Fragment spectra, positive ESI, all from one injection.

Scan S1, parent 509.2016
181.050 / 100% [C9H9O4+]
343.102 / 42% [C15H19O9+]
325.086 / 22%
182.051 / 19%
199.059 / 13% [C9H11O5+]
344.108 / 11%
92.071 / 8%
127.041 / 7%
219.077 / 7%
326.143 / 6%
167.066 / 6%
291.157 / 6% [C17H23O4+]
506.229 / 6%
251.072 / 6% [C16H11O3+]
Interpretation: Best ion formula, uncertain: C25H33O11+. A better scan would help confirm this. tR 208 s.

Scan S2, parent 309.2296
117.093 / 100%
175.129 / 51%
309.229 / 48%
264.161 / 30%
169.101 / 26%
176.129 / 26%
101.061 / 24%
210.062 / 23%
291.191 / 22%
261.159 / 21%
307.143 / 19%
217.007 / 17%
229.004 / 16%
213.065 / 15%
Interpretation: Best ion formula, uncertain: C15H33O6+. A better scan would help confirm this. Much of the strong signal is not assigned to this ion. tR 208 s.

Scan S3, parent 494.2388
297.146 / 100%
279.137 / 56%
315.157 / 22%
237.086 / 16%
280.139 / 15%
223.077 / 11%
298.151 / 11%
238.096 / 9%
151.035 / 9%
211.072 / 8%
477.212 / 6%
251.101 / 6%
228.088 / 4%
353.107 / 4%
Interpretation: C25H36NO9+; most likely C25H32O9 as [M+NH4]+. No structure assigned. tR 208 s.

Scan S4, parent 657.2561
181.048 / 100% [C9H9O4+]
343.101 / 28% [C15H19O9+]
182.051 / 11%
325.091 / 10% [C15H17O8+]
344.102 / 5%
133.065 / 3%
335.174 / 3%
172.071 / 3%
576.214 / 3%
293.174 / 3%
285.111 / 3%
460.158 / 3%
498.196 / 2%
199.059 / 2%
Interpretation: Best ion formula, uncertain: C34H41O13+. tR 209 s.

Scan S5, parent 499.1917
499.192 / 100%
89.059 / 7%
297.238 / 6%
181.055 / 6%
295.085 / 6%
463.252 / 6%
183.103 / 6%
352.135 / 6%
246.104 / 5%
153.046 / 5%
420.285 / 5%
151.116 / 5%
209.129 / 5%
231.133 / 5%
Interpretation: Best ion formula, uncertain: C25H32NaO9+. This ion alone may not settle the call. tR 210 s.

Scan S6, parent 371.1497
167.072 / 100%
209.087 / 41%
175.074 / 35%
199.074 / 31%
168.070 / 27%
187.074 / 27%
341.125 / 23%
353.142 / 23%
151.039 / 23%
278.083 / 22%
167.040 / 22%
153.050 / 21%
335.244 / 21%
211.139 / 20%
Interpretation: Best ion formula, uncertain: C21H23O6+. Much of the strong signal is not assigned to this ion. tR 213 s.

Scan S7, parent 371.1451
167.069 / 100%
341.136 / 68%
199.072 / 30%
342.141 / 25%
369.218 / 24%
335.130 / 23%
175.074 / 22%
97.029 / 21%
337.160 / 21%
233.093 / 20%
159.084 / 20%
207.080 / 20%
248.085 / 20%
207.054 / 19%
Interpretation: Best ion formula, uncertain: C19H24NaO6+. A better scan would help confirm this. tR 213 s.

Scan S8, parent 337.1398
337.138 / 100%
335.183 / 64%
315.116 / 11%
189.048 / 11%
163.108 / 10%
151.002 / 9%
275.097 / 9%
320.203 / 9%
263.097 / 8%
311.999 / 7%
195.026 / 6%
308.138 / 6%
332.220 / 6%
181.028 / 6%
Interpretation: Best ion formula, uncertain: C19H22NaO4+. This ion alone may not settle the call. tR 215 s.

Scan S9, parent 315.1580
279.138 / 100% [C19H19O2+]
211.074 / 34% [C14H11O2+]
297.148 / 23% [C19H21O3+]
280.142 / 20%
225.092 / 19% [C15H13O2+]
237.089 / 13% [C16H13O2+]
212.078 / 7%
199.075 / 5% [C13H11O2+]
241.085 / 4% [C15H13O3+]
223.075 / 3%
298.147 / 3%
123.045 / 2%
153.073 / 2%
Interpretation: Tentatively Oc1ccc2cc1Oc1ccc(cc1)CCC(O)CC(O)CC2 or a related isomer (C19H22O4, [M+H]+). tR 216 s.
Chance of each structure for C19H22O4 [M+H]+: Oc1ccc2cc1Oc1ccc(cc1)CCC(O)CC(O)CC2 (19%) | Oc1ccc2cc1Oc1ccc(cc1)CCCCC(O)C(O)C2 (in silico) (4%) | Oc1ccc2cc1Oc1ccc(cc1)C(O)CCCC(O)CC2 (4%) | Oc1ccc2cc1Oc1ccc(cc1)C(O)CC(O)CCCC2 (3%) | something else (70%)

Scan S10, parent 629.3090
279.137 / 100% [C19H19O2+]
315.159 / 79% [C19H23O4+]
297.150 / 63% [C19H21O3+]
280.141 / 23%
298.154 / 16%
225.093 / 14%
316.170 / 13%
299.165 / 10% [C19H23O3+]
367.176 / 9% [C19H27O7+]
241.087 / 9% [C15H13O3+]
199.074 / 8% [C13H11O2+]
147.100 / 8%
211.080 / 8% [C7H15O7+]
181.049 / 7% [C9H9O4+]
Interpretation: Ion formula C38H45O8+; adduct and structure open. A better scan would help confirm this. tR 216 s.

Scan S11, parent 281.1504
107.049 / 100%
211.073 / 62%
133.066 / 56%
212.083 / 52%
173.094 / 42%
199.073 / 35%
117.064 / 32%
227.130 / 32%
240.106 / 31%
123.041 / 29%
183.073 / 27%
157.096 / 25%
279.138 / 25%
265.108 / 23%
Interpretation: Unassigned. tR 218 s.

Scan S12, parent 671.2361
181.050 / 100% [C9H9O4+]
343.103 / 34% [C15H19O9+]
182.056 / 21% [C9H10O4+•]
311.125 / 16% [C19H19O4+]
237.094 / 14%
161.055 / 14%
669.418 / 12%
219.015 / 12% [C7H7O8+]
344.106 / 11%
287.129 / 11% [C17H19O4+]
199.060 / 10% [C9H11O5+]
239.036 / 10%
379.989 / 10%
669.359 / 10%
Interpretation: Best ion formula, uncertain: C34H39O14+. A better scan would help confirm this. tR 218 s.

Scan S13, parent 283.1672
283.167 / 100% [C19H23O2+ precursor]
107.048 / 99% [C7H7O+]
190.129 / 14%
189.128 / 13% [C13H17O+]
281.159 / 10%
133.060 / 8%
117.071 / 7% [C9H9+]
247.093 / 7%
188.113 / 7%
107.076 / 5%
125.096 / 5% [C8H13O+]
253.084 / 5%
211.070 / 5%
265.147 / 5%
Interpretation: Best ion formula, uncertain: C19H23O2+. A better scan would help confirm this. tR 219 s.

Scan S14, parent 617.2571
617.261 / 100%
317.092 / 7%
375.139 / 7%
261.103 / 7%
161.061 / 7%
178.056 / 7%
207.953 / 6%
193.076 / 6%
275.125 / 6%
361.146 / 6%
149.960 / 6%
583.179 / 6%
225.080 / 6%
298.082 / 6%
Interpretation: Best ion formula, uncertain: C30H42NaO12+. A better scan would help confirm this. tR 219 s.

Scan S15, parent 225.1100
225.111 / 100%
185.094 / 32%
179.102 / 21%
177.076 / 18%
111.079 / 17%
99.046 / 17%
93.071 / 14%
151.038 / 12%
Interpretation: Ion formula C10H18NaO4+; adduct and structure open. This ion alone may not settle the call. tR 221 s.

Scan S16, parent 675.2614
313.093 / 100% [C14H17O8+]
151.037 / 55%
181.047 / 51%
169.048 / 41% [C8H9O4+]
343.101 / 22% [C15H19O9+]
314.096 / 15%
349.203 / 12% [C20H29O5+]
138.062 / 10%
101.068 / 9%
152.038 / 9%
331.146 / 9% [C26H19+]
99.044 / 8% [C5H7O2+]
125.069 / 8%
383.122 / 8%
Interpretation: Tentatively COc1cc(CC(CO)C(CO)Cc2ccc(OC3OC(COC(=O)c4ccc(O)c(OC)c4)C(O)C(O)C3O)c(OC)c2)ccc1O or a related isomer (C34H42O14, [M+H]+). A better scan would help confirm this. tR 222 s.
Chance of each structure for C34H42O14 [M+H]+: COc1cc(CC(CO)C(CO)Cc2ccc(OC3OC(COC(=O)c4ccc(O)c(OC)c4)C(O)C(O)C3O)c(OC)c2)ccc1O (39%) | something else (61%)

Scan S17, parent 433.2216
307.169 / 100% [C21H23O2+]
361.181 / 30% [C24H25O3+]
349.179 / 20% [C23H25O3+]
107.049 / 20% [C7H7O+]
308.174 / 18%
187.109 / 18%
147.078 / 8%
159.082 / 8%
363.181 / 7% [C20H27O6+]
221.113 / 7%
319.167 / 6% [C22H23O2+]
243.113 / 6%
417.267 / 5%
131.047 / 5%
Interpretation: C24H33O7+; most likely C24H32O7 as [M+H]+. No structure assigned. A better scan would help confirm this. tR 225 s.
Chance of each structure for C24H32O7 [M+H]+: CCOC(=O)OC1(C(=O)CO)CCC2C3CCC4=CC(=O)C=CC4(C)C3C(O)CC21C (27%) | CCOC(=O)OCC(=O)C1(O)CCC2C3CCC4=CC(=O)C=CC4(C)C3C(O)CC21C (8%) | CCOC(=O)OC1(C(=O)OC)CCC2C3CCC4=CC(=O)C=CC4(C)C3C(O)CC21C (8%) | COCC(=O)OCC(=O)C1(O)CCC2C3CCC4=CC(=O)C=CC4(C)C3C(O)CC21C (4%) | something else (53%)

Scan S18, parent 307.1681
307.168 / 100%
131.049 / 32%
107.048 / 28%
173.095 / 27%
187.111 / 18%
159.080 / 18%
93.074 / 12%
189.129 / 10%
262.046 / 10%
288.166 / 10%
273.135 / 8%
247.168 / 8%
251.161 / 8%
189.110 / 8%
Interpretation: Best ion formula, uncertain: C21H23O2+. May be an in-source fragment. tR 227 s.

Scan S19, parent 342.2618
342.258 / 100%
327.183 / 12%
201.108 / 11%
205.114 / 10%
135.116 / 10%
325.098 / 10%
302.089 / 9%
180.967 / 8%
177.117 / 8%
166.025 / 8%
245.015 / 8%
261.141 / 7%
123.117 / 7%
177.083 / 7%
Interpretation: By mass alone: 135.116 C10H15+, 123.117 C9H15+. tR 227 s.

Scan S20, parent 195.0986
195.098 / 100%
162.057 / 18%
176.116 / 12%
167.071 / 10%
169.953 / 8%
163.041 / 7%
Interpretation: Best ion formula, uncertain: C9H16NaO3+. A better scan would help confirm this. tR 230 s.

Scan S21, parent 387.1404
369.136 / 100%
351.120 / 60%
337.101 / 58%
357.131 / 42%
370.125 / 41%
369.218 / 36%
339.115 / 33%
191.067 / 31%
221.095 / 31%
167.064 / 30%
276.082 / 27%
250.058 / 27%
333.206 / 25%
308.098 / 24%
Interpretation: Best ion formula, uncertain: C19H24NaO7+. Much of the strong signal is not assigned to this ion. tR 233 s.

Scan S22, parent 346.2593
311.220 / 100% [C18H31O4+]
346.263 / 36%
293.208 / 25%
312.221 / 13%
165.123 / 12%
275.200 / 10% [C18H27O2+]
313.226 / 10%
227.163 / 9% [C13H23O3+]
253.105 / 9%
159.116 / 9% [C12H15+]
311.184 / 9%
291.188 / 9%
309.158 / 9%
327.179 / 9%
Interpretation: Best ion formula, uncertain: C18H36NO5+. tR 236 s.

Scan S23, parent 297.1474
297.148 / 100% [C19H21O3+ precursor]
279.137 / 30% [C19H19O2+]
237.090 / 20% [C16H13O2+]
99.080 / 13% [C6H11O+]
223.074 / 9% [C15H11O2+]
211.077 / 8%
238.093 / 7%
233.095 / 6% [C17H13O+]
199.081 / 5%
280.146 / 5% [C19H20O2+•]
251.102 / 4%
107.049 / 4% [C7H7O+]
225.093 / 4%
262.130 / 3%
Interpretation: Ion formula C19H21O3+; adduct and structure open. A better scan would help confirm this. tR 239 s.

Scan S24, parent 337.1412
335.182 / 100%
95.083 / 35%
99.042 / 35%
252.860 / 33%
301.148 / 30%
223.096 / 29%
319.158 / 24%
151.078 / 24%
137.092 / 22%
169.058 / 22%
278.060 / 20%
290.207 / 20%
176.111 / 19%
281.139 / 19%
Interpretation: Best ion formula, uncertain: C19H22NaO4+. This ion alone may not settle the call. Much of the strong signal is not assigned to this ion. tR 239 s.

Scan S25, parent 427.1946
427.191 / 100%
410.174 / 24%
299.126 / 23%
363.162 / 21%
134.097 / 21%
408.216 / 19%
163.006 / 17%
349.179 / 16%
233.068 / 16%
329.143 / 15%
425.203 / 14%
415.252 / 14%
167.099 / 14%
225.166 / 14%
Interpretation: Ion formula C19H32NaO9+; adduct and structure open. This ion alone may not settle the call. Much of the strong signal is not assigned to this ion. tR 240 s.

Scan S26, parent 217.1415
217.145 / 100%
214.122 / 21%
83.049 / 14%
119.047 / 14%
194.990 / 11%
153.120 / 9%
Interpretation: Best ion formula, uncertain: C11H21O4+. A better scan would help confirm this. tR 242 s.

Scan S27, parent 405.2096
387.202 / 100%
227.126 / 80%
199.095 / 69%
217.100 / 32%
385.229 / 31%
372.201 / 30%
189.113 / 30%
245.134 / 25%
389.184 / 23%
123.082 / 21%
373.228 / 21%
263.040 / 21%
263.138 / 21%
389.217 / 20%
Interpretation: Ion formula C19H33O9+; adduct and structure open. A better scan would help confirm this. tR 242 s.

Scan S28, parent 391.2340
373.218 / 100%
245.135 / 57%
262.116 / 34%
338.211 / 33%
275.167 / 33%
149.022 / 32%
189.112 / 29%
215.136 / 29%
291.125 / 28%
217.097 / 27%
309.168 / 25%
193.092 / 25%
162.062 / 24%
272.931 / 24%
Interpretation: Ion formula C19H35O8+; adduct and structure open. A better scan would help confirm this. tR 242 s.

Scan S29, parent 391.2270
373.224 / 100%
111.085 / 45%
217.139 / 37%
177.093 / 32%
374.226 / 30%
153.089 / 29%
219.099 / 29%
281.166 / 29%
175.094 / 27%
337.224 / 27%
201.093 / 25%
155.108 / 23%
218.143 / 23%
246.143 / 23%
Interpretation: Best ion formula, uncertain: C15H31N6O6+. A better scan would help confirm this. tR 243 s.

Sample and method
Organism: Homo sapiens
Instrument: maXis
Study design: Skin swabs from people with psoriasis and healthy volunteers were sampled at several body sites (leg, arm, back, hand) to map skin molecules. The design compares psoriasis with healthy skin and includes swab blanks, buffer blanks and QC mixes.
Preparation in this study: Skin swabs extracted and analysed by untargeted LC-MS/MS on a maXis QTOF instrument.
Clinical group: healthy
Material: skin swab
Project: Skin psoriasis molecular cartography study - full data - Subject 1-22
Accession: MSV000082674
